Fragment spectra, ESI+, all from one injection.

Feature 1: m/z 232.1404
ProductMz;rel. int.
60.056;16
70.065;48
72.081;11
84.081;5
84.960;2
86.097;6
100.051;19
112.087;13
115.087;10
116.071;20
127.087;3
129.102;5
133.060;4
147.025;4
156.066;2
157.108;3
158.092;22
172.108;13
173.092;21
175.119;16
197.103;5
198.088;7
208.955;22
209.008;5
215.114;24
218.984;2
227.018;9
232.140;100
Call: Neutral losses: NH3 to 215.114, H2O + NH3 to 197.103. Fragments: 215.114 C8H15N4O3+, 173.092 C7H13N2O3+, 158.092 C6H12N3O2+, 70.065 C4H8N+. Tentatively Gly-Arg, N=C(N)NCCCC(NC(=O)CN)C(=O)O or a related isomer (C8H17N5O3, [M+H]+). Likely class: Carboxylic acids and derivatives. (p = 0.52). Retention time: 19 s.
Candidates for C8H17N5O3 [M+H]+, with the chance of each: 37% Gly-Arg, N=C(N)NCCCC(NC(=O)CN)C(=O)O; 3% Arginylglycine, N=C(N)NCCCC(N)C(=O)NCC(=O)O; 60% something else

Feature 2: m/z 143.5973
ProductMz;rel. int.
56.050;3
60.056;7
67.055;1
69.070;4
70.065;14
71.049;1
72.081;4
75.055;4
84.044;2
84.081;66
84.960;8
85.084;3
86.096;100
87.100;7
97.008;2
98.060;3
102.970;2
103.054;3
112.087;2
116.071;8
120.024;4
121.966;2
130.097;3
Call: Unknown. Retention time: 38 s.

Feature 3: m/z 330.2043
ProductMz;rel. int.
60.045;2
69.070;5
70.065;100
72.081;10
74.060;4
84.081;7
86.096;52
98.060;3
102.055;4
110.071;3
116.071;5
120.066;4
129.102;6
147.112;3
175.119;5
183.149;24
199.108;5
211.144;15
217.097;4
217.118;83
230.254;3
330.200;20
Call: Low-mass fragments fit 129.102 C6H13N2O+, 86.096 C5H12N+, 84.081 C5H10N+, 72.081 C4H10N+, 70.065 C4H8N+. Often a marker: 86.096 (leucine or isoleucine immonium), 70.065 (proline immonium); isomers are possible. Retention time: 40 s.

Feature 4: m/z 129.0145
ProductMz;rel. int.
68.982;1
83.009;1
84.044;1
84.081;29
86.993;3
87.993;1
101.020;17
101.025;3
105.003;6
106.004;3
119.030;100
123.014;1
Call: Likely magnesium adduct ion: MgC2H5N2O3+. (p = 0.75). Retention time: 19 s.

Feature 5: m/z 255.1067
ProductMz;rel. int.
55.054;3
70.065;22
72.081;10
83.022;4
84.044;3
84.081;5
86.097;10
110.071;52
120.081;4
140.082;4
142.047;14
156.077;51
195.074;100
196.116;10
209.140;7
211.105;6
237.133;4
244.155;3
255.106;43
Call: Low-mass fragments fit 156.077 C6H10N3O2+, 110.071 C5H8N3+, 72.081 C4H10N+, 70.065 C4H8N+. Often a marker: 110.071 (histidine immonium), 70.065 (proline immonium); isomers are possible. Retention time: 41 s.

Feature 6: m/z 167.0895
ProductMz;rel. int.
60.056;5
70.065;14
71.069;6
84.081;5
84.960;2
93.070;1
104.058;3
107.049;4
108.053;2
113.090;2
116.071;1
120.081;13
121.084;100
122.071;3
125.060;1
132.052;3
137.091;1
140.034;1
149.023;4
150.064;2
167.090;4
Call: Neutral losses: CH2O2 to 121.084. The ion is C9H12NO2+. What was isolated is the M+1 isotope of that ion. Retention time: 39 s.

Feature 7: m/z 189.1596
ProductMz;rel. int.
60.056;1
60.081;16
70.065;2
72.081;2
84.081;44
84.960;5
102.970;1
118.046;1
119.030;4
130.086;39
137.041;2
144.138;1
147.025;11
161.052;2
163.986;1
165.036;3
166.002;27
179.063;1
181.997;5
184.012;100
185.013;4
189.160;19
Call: Neutral losses: C3H9N to 130.086. Assigned ions: 130.086 C6H12NO2+, 84.081 C5H10N+, 60.081 C3H10N+. The ion is C9H21N2O2+. Some main peaks are unassigned, so the spectrum may be mixed. Retention time: 16 s.

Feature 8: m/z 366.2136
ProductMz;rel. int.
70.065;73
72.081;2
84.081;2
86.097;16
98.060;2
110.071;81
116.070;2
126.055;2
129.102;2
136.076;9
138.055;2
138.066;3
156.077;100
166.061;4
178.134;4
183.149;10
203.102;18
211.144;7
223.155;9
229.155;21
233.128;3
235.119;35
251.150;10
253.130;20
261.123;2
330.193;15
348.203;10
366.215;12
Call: Neutral losses: H2O to 348.203, 2 H2O to 330.193. Tentatively CC(C)CC(N)C(=O)N1CCCC1C(=O)NC(Cc1cnc[nH]1)C(=O)O or a related isomer (C17H27N5O4, [M+H]+). (p = 0.53). Retention time: 31 s.
Candidates for C17H27N5O4 [M+H]+, with the chance of each: 29% CC(C)CC(N)C(=O)N1CCCC1C(=O)NC(Cc1cnc[nH]1)C(=O)O; 6% CCC(C)C(N)C(=O)N1CCCC1C(=O)NC(Cc1cnc[nH]1)C(=O)O; 65% something else

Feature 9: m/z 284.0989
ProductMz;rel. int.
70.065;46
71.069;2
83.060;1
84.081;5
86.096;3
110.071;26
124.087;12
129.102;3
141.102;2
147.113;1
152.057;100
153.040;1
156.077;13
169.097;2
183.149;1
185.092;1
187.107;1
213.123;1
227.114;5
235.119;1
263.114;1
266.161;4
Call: Neutral losses: C5H8O4 to 152.057. [M+H]+ of C10H13N5O5; best candidate, uncertain: Guanosine, Nc1nc2c(ncn2C2OC(CO)C(O)C2O)c(=O)[nH]1. Likely class: Purine nucleosides. (p = 0.64). Retention time: 24 s.
Candidates for C10H13N5O5 [M+H]+, with the chance of each: 64% Guanosine, Nc1nc2c(ncn2C2OC(CO)C(O)C2O)c(=O)[nH]1; 36% something else

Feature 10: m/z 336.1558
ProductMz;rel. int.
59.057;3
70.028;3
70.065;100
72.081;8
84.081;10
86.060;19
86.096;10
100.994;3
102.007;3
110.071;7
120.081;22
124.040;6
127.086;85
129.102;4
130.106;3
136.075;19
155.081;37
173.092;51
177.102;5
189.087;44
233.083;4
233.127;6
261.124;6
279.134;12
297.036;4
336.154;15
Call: Tentatively Gly-Pro-Tyr, NCC(=O)N1CCCC1C(=O)NC(Cc1ccc(O)cc1)C(=O)O or a related isomer (C16H21N3O5, [M+H]+). (p = 0.64). Retention time: 38 s.
Candidates for C16H21N3O5 [M+H]+, with the chance of each: 64% Gly-Pro-Tyr, NCC(=O)N1CCCC1C(=O)NC(Cc1ccc(O)cc1)C(=O)O; 36% something else

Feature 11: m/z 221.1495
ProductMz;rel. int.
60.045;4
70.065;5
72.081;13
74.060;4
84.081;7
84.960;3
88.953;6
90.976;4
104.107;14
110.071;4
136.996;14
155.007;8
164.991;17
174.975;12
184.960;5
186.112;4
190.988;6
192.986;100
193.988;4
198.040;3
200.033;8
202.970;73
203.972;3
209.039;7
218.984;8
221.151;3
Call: The ion is C9H21N2O4+. This scan alone may not settle the call. Retention time: 15 s.

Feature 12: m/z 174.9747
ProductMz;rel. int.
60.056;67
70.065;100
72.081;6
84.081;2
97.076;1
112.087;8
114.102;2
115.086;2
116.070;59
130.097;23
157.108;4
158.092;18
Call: No annotation. Retention time: 15 s.

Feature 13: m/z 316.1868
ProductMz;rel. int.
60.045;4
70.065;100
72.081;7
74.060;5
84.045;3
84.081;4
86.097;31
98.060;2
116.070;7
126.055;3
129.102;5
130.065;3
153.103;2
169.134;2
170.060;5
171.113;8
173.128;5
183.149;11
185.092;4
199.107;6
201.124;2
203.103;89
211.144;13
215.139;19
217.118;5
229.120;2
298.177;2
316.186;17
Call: Tentatively Ile-Pro-Ser, CCC(C)C(N)C(=O)N1CCCC1C(=O)NC(CO)C(=O)O or a related isomer (C14H25N3O5, [M+H]+). Likely class: Polypeptides. (p = 0.51). Retention time: 33 s.

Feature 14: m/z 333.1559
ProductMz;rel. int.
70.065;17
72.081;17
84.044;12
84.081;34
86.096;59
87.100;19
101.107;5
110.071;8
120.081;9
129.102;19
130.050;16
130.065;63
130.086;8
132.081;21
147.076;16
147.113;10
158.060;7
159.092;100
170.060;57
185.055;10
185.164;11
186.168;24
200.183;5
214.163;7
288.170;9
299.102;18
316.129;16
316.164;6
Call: Neutral losses: NH3 to 316.129. Tentatively tryptophylglutamine, NC(=O)CCC(NC(=O)C(N)Cc1c[nH]c2ccccc12)C(=O)O or a related isomer (C16H20N4O4, [M+H]+). Likely class: Carboxylic acids and derivatives. (p = 0.52). Retention time: 41 s.
Candidates for C16H20N4O4 [M+H]+, with the chance of each: 52% tryptophylglutamine, NC(=O)CCC(NC(=O)C(N)Cc1c[nH]c2ccccc12)C(=O)O; 3% Tryptophyl-Gamma-glutamate, NC(CCC(=O)NC(=O)C(N)Cc1c[nH]c2ccccc12)C(=O)O; 45% something else

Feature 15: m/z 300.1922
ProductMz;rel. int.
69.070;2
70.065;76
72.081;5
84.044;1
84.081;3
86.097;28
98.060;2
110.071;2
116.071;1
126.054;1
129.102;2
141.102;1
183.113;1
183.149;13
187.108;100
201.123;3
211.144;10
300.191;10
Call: Likely formula C14H25N3O4 ([M+H]+, ion C14H26N3O4+). Likely class: Carboxylic acids and derivatives. (p = 1.00). Retention time: 36 s.
Candidates for C14H25N3O4 [M+H]+, with the chance of each: 16% Ile-Pro-Ala, CCC(C)C(N)C(=O)N1CCCC1C(=O)NC(C)C(=O)O; 11% Leu-Pro-Ala, CC(C)CC(N)C(=O)N1CCCC1C(=O)NC(C)C(=O)O; 73% something else

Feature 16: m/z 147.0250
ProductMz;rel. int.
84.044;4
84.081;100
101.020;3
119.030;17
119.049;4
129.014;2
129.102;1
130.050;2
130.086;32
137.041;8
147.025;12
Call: Neutral losses: CO to 119.030. Retention time: 17 s.

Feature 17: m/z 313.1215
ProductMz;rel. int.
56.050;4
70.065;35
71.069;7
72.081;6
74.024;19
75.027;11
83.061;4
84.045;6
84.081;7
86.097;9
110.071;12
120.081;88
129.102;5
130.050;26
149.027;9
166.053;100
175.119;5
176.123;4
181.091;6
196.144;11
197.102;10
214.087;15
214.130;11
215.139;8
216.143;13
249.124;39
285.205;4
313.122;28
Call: Tentatively CS(=O)CCC(NC(=O)C(N)Cc1ccccc1)C(=O)O or a related isomer (C14H20N2O4S, [M+H]+). Likely class: Carboxylic acids and derivatives. (p = 0.63). Retention time: 32 s.
Candidates for C14H20N2O4S [M+H]+, with the chance of each: 63% CS(=O)CCC(NC(=O)C(N)Cc1ccccc1)C(=O)O; 37% something else

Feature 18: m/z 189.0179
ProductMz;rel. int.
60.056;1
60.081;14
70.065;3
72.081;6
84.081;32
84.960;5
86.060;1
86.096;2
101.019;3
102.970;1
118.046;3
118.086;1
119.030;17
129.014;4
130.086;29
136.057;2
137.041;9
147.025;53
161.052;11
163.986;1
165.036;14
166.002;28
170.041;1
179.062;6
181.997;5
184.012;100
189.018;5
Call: Unknown. Retention time: 19 s.

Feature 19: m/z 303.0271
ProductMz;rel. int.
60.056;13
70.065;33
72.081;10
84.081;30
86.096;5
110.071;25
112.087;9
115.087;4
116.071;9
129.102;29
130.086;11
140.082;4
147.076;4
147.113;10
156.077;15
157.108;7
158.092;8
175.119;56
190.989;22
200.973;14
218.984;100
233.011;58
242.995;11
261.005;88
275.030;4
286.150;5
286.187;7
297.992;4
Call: Low-mass fragments fit 84.081 C5H10N+, 72.081 C4H10N+, 70.065 C4H8N+. Often a marker: 84.081 (lysine or pipecolate immonium), 70.065 (proline immonium); isomers are possible. Retention time: 20 s.

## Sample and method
Source given for the study: environmental samples
Mass spectrometer: Q Exactive
This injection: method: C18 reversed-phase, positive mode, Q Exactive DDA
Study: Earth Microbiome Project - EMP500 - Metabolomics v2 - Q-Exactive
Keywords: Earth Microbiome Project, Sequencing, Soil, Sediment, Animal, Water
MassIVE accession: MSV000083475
